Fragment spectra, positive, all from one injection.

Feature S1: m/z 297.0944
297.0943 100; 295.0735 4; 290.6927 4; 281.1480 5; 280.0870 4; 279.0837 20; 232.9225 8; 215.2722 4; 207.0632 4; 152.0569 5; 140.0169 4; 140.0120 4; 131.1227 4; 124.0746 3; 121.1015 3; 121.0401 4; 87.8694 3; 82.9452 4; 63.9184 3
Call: Best ion formula, uncertain: C12H18NaO7+. This ion alone may not settle the call. Elutes at 0.5 min.

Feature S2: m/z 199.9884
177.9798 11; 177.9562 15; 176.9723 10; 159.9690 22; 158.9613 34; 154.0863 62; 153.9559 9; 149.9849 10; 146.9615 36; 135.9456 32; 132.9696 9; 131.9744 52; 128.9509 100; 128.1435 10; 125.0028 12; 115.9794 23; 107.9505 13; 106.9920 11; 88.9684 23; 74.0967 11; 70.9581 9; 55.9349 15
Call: Reads as inorganic or metal-containing ion. Elutes at 0.6 min.

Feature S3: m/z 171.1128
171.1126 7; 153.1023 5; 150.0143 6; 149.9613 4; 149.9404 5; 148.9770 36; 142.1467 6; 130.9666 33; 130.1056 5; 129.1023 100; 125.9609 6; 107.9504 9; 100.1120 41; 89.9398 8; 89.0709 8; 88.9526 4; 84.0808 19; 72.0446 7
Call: Ion C8H15N2O2+, likely [M+H]+ of C8H14N2O2; structure open. Elutes at 0.6 min.
Peak assignments: 171.1126 precursor; 153.1023 C8H13N2O+ (loss of H2O); 129.1023 C6H13N2O+ (loss of C2H2O); 100.1120 C6H14N+ (loss of C2HNO2); 89.0709 C3H9N2O+ (loss of C5H6O); 84.0808 C5H10N+ (loss of C3H5NO2); 72.0446 C3H6NO+ (loss of C5H9NO)

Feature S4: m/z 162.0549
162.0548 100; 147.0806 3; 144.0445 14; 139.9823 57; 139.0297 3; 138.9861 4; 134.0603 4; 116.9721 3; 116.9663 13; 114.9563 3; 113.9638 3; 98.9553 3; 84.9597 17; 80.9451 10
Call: Probably not a sample metabolite as such: magnesium adduct ion, MgC3H12N3OS+. Elutes at 0.7 min.

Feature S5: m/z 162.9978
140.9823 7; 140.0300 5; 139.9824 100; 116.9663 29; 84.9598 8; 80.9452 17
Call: Reads as inorganic or metal-containing ion. Elutes at 0.7 min.

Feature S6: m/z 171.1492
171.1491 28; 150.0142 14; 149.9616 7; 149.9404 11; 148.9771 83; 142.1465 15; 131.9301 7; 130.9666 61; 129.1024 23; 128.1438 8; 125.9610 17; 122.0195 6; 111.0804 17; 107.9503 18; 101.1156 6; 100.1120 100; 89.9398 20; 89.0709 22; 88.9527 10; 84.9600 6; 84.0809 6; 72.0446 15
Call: Ion C9H19N2O+, likely [M+H]+ of C9H18N2O; structure open. Much of the strong signal is not assigned to this ion. Elutes at 0.7 min.

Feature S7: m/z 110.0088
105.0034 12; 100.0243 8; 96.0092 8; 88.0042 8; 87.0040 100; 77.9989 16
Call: Probably not a sample metabolite as such: magnesium adduct ion, MgC3H4NO2+. Elutes at 0.6 min.

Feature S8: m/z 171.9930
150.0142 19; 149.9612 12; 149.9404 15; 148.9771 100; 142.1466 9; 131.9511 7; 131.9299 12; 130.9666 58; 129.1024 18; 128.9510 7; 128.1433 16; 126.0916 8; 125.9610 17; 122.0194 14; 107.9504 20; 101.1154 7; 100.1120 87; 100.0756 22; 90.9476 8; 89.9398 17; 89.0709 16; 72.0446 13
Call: Reads as inorganic or metal-containing ion. Elutes at 0.6 min.

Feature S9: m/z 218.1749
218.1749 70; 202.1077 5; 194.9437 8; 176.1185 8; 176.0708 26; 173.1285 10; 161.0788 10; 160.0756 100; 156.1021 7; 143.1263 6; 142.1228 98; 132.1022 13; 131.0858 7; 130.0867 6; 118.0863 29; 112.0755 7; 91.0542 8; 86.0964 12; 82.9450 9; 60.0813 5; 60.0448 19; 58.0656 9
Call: Ion C11H24NO3+, likely [M+H]+ of C11H23NO3; structure open. Elutes at 0.5 min.
Peak assignments: 218.1749 precursor; 156.1021 C8H14NO2+ (loss of C3H10O); 142.1228 C8H16NO+ (loss of C3H8O2); 132.1022 C6H14NO2+ (loss of C5H10O); 130.0867 C6H12NO2+ (loss of C5H12O); 118.0863 C5H12NO2+ (loss of C6H12O); 112.0755 C6H10NO+ (loss of C5H14O2); 91.0542 C7H7+ (loss of C4H17NO3); 86.0964 C5H12N+ (loss of C6H12O3); 60.0813 C3H10N+ (loss of C8H14O3); 60.0448 C2H6NO+ (loss of C9H18O2); 58.0656 C3H8N+ (loss of C8H16O3)

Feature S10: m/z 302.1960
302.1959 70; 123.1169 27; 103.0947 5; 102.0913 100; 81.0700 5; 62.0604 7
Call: Tentatively CC1(C)CC(OC(=O)CCC(=O)O)CC(C)(C)N1CCO (C15H27NO5, [M+H]+). Elutes at 0.7 min.
Peak assignments: 302.1959 precursor; 123.1169 C9H15+ (loss of C6H13NO5); 102.0913 C5H12NO+; 81.0700 C6H9+; 62.0604 C2H8NO+
Ranked candidates for C15H27NO5 [M+H]+: CC1(C)CC(OC(=O)CCC(=O)O)CC(C)(C)N1CCO, p=66%; CC1(C)CC(O)CC(C)(C)N1CCOC(=O)CCC(=O)O, p=5%; CCON1C(C)(C)CC(OC(=O)CCC(=O)O)CC1(C)C, p=4%; CC(O)N1C(C)(C)CC(OC(=O)CCC(=O)O)CC1(C)C, p=3%; not listed, p=22%

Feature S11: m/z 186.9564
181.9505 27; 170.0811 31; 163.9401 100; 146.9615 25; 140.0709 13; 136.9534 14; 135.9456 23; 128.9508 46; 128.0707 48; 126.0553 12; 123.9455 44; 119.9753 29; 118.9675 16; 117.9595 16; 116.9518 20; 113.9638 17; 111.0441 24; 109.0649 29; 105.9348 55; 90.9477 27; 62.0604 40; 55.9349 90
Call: Reads as inorganic or metal-containing ion. Elutes at 0.6 min.

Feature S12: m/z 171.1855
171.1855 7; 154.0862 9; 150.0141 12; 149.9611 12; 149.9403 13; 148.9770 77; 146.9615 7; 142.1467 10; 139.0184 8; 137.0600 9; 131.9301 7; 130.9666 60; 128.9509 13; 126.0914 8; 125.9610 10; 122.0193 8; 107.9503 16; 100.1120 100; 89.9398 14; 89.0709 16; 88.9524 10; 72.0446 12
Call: Ion C10H23N2+, likely [M+H]+ of C10H22N2; structure open. Much of the strong signal is not assigned to this ion. Elutes at 0.5 min.

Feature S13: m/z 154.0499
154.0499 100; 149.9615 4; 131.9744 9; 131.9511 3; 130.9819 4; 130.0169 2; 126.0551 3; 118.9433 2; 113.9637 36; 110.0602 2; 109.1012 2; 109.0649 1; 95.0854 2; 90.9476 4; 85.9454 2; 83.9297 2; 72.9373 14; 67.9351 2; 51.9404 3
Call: Ion formula C7H8NO3+; adduct and structure open. This scan alone may not settle the call. Elutes at 0.6 min.

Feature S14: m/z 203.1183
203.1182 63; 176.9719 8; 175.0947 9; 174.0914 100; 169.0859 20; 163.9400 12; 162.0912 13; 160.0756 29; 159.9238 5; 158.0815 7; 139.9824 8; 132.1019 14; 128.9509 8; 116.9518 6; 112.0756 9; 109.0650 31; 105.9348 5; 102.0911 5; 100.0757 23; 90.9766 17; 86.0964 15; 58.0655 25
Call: Best ion formula, uncertain: C12H15N2O+. This scan alone may not settle the call. Elutes at 0.6 min.
Peak assignments: 203.1182 precursor; 174.0914 C11H12NO+ (loss of CH3N); 162.0912 C10H12NO+ (loss of C2H3N); 160.0756 C10H10NO+ (loss of C2H5N); 112.0756 C6H10NO+ (loss of C6H5N); 109.0650 C7H9O+ (loss of C5H6N2); 100.0757 C5H10NO+ (loss of C7H5N); 58.0655 C3H8N+ (loss of C9H7NO)

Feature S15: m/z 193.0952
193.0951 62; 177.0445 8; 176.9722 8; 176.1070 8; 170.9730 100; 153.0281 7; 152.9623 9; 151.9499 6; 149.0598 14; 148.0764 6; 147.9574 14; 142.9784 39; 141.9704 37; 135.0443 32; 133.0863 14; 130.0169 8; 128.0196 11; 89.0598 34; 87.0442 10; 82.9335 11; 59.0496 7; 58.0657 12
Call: Best ion formula, uncertain: C8H14N2NaO2+. This ion alone may not settle the call. Much of the strong signal is not assigned to this ion. Elutes at 0.7 min.

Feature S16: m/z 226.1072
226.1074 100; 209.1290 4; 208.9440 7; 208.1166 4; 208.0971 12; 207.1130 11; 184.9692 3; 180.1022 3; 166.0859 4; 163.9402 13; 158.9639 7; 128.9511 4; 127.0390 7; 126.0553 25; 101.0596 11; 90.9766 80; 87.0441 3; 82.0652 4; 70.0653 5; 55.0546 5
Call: Best ion formula, uncertain: C11H16NO4+. This scan alone may not settle the call. Elutes at 0.6 min.

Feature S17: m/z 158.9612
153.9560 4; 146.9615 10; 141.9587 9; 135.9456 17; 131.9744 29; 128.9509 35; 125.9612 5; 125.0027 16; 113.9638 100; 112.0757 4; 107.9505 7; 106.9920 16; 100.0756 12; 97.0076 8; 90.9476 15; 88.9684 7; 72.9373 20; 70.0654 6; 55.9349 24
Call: Reads as inorganic or metal-containing ion. Elutes at 0.6 min.

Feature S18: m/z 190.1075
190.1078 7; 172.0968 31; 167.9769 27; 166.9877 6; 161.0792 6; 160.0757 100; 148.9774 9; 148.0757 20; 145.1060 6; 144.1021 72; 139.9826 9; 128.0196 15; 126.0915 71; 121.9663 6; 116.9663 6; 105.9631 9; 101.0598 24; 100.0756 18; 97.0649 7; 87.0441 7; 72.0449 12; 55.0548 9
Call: Ion formula C8H16NO4+; adduct and structure open. Elutes at 0.6 min.
Peak assignments: 190.1078 precursor; 172.0968 C8H14NO3+ (loss of H2O); 144.1021 C7H14NO2+ (loss of CH2O2); 126.0915 C7H12NO+ (loss of CH2O2 + H2O); 101.0598 C5H9O2+ (loss of C3H7NO2); 100.0756 C5H10NO+ (loss of C3H6O3); 97.0649 C6H9O+ (loss of C2H7NO3); 87.0441 C4H7O2+ (loss of C4H9NO2); 72.0449 C3H6NO+ (loss of C5H10O3); 55.0548 C4H7+ (loss of C4H9NO4)

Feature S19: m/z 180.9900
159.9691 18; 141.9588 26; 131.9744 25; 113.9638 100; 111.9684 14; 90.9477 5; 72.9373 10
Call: Reads as inorganic or metal-containing ion. Elutes at 0.7 min.

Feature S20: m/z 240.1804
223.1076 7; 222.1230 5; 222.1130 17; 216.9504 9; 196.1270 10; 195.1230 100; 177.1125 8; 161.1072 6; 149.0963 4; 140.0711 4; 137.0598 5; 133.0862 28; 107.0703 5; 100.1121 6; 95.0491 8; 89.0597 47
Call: Best ion formula, uncertain: C10H26NO5+. Elutes at 0.5 min.
Peak assignments: 195.1230 C8H19O5+ (loss of C2H7N); 177.1125 C8H17O4+ (loss of C2H9NO); 107.0703 C4H11O3+ (loss of C6H15NO2); 95.0491 C6H7O+ (loss of C4H19NO4); 89.0597 C4H9O2+ (loss of C6H17NO3)
Ranked candidates for C10H22O5 [M+NH4]+: 3,6,9,12-Tetraoxatetradecan-1-ol, CCOCCOCCOCCOCCO, p=11%; not listed, p=89%

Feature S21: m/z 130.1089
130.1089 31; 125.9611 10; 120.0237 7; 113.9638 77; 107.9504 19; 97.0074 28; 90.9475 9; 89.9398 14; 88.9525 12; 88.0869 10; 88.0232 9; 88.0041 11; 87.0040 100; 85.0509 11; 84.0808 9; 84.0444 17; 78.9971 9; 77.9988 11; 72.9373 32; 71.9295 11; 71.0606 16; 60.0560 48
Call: Ion C4H12N5+, likely [M+H]+ of C4H11N5; structure open. Much of the strong signal is not assigned to this ion. Elutes at 0.7 min.

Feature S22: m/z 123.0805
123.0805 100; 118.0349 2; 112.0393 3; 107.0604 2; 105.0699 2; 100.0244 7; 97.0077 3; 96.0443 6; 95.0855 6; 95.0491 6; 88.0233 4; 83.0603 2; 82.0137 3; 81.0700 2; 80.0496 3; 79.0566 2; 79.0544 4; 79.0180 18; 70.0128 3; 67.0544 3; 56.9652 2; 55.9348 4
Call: Ion C8H11O+, likely [M+H]+ of C8H10O; structure open. Elutes at 0.6 min.
Peak assignments: 123.0805 precursor; 105.0699 C8H9+ (loss of H2O); 95.0855 C7H11+ (loss of CO); 95.0491 C6H7O+ (loss of C2H4); 81.0700 C6H9+ (loss of C2H2O); 79.0544 C6H7+ (loss of C2H4O); 79.0180 C5H3O+ (loss of C3H8); 67.0544 C5H7+ (loss of C3H4O)
Ranked candidates for C8H10O [M+H]+: 1-Phenylethanol, CC(O)c1ccccc1, p=12%; 2-Phenylethanol, OCCc1ccccc1, p=5%; 2-Methylbenzyl alcohol, Cc1ccccc1CO, p=5%; not listed, p=78%

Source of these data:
Species: Homo sapiens
Instrument: Q Exactive
Clinical group: schizophrenia
Material: stool
Method: positive mode, Q Exactive
Title: Schizophrenia and aging study
